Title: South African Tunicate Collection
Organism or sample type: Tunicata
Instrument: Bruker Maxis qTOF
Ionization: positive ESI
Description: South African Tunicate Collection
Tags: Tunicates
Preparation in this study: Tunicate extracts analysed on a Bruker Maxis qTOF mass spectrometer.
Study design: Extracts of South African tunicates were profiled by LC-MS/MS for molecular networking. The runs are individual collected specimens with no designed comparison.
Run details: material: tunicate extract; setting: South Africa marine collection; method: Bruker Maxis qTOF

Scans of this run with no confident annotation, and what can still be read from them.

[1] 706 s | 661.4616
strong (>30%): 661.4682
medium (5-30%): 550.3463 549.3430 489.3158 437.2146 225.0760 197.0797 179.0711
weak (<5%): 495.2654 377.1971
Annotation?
Tentative composition C37H66NaO8+.
Peak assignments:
- 661.4682 precursor
- 549.3430 C29H50NaO8+ (C8H16 lost)
- 489.3158 C27H46NaO6+ (C10H20O2 lost)
- 437.2146 C21H34NaO8+
- 377.1971 C19H30NaO6+
- 225.0760 C11H13O5+
- 179.0711 C10H11O3+

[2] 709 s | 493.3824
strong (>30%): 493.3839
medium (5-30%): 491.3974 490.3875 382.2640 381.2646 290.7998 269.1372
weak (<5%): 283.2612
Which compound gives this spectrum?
Tentative composition C28H54NaO5+. This scan alone may not settle the call.

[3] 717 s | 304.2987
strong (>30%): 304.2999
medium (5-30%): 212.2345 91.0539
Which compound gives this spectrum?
Composition C21H38N+; not identified further. This scan alone may not settle the call.

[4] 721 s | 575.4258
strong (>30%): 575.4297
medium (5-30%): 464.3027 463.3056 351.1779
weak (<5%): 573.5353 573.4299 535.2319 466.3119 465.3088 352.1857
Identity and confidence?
Ion C33H60NaO6+, likely [M+Na]+ of C33H60O6; structure open. This scan alone may not settle the call.
Peak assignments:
- 575.4297 precursor
- 463.3056 C25H44NaO6+ (C8H16 lost)
- 351.1779 C17H28NaO6+
Ranked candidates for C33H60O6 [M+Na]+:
- tris(2-ethylhexyl) cyclohexane-1,2,4-tricarboxylate, CCCCC(CC)COC(=O)C1CCC(C(=O)OCC(CC)CCCC)C(C(=O)OCC(CC)CCCC)C1 (22%)
- tris(2-ethylhexyl) cyclohexane-1,3,5-tricarboxylate, CCCCC(CC)COC(=O)C1CC(C(=O)OCC(CC)CCCC)CC(C(=O)OCC(CC)CCCC)C1 (7%)
- tris(2-ethylhexyl) cyclohexane-1,2,3-tricarboxylate, CCCCC(CC)COC(=O)C1CCCC(C(=O)OCC(CC)CCCC)C1C(=O)OCC(CC)CCCC (3%)
- not listed (68%)

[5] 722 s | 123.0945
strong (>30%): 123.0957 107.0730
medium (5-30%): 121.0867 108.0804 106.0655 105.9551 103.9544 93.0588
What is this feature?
No confident match or formula.

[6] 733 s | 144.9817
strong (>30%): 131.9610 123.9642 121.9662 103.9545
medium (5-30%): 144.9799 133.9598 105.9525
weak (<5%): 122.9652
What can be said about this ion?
Reads as inorganic or metal-containing ion.

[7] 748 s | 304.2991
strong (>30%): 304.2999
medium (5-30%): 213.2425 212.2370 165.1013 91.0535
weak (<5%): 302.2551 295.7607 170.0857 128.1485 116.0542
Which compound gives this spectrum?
Composition C21H38N+; not identified further. This scan alone may not settle the call.

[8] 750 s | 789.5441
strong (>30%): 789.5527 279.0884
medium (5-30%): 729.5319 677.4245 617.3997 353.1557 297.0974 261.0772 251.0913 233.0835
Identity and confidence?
Tentative composition C44H78NaO10+.
Peak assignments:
- 789.5527 precursor
- 677.4245 C36H62NaO10+ (C8H16 lost)
- 617.3997 C34H58NaO8+ (C10H20O2 lost)
- 279.0884 C14H15O6+
- 261.0772 C14H13O5+

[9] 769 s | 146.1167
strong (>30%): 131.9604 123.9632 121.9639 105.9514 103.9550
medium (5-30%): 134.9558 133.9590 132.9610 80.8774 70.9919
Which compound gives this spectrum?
Tentative composition C7H16NO2+. Much of the strong signal is not assigned to this ion.

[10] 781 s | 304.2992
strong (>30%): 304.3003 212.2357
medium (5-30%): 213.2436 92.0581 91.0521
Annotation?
Composition C21H38N+; not identified further. This scan alone may not settle the call.

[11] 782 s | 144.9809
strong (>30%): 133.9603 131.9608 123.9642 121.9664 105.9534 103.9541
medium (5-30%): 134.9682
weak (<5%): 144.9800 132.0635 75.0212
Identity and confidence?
Reads as inorganic or metal-containing ion.

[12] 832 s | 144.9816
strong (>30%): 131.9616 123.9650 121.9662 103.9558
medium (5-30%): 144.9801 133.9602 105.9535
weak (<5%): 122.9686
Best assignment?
Reads as inorganic or metal-containing ion.

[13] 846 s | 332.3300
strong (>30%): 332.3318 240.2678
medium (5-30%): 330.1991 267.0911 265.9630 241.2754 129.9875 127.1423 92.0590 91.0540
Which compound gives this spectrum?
[M]+ of C23H42N; a weak lead is Benzyl-dimethyl-tetradecylammonium, CCCCCCCCCCCCCC[N+](C)(C)Cc1ccccc1 or something close to it. This scan alone may not settle the call.
Peak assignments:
- 332.3318 precursor
- 240.2678 C16H34N+ (C7H8 lost)
- 91.0540 C7H7+
Ranked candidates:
- Benzyl-dimethyl-tetradecylammonium, CCCCCCCCCCCCCC[N+](C)(C)Cc1ccccc1 as [M]+ (61%)
- N-benzylhexadecan-1-amine, CCCCCCCCCCCCCCCCNCc1ccccc1 as [M+H]+ (5%)
- N-benzyl-14-methylpentadecan-1-amine, CC(C)CCCCCCCCCCCCCNCc1ccccc1 as [M+H]+ (4%)
- not listed (30%)

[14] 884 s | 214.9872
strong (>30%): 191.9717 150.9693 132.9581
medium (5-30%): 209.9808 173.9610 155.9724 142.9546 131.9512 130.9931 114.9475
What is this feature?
Reads as inorganic or metal-containing ion.
